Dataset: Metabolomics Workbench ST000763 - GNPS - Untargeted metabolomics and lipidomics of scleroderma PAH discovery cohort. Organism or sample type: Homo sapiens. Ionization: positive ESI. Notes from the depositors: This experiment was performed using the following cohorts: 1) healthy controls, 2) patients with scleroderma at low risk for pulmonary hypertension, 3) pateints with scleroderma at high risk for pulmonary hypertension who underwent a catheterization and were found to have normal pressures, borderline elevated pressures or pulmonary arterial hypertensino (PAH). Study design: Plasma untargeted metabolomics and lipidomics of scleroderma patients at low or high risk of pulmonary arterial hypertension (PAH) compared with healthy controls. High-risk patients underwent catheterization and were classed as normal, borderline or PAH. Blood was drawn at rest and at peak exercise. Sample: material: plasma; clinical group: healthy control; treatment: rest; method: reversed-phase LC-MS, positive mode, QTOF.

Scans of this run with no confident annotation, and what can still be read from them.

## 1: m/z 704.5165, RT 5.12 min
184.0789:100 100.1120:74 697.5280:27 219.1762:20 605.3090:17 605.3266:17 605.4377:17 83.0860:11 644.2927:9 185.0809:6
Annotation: Low-mass fragments fit 100.1120 C6H14N+, 83.0860 C6H11+.

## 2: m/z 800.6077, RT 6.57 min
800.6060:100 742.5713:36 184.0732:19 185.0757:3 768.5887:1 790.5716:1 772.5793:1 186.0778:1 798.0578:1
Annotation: Best ion formula, uncertain: C45H85NO8P+. The selected precursor is its M+2 isotope peak.

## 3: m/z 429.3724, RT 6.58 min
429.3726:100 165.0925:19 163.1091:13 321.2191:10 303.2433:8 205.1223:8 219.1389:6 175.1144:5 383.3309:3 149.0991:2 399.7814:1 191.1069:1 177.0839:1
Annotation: Best ion formula, uncertain: C29H49O2+.
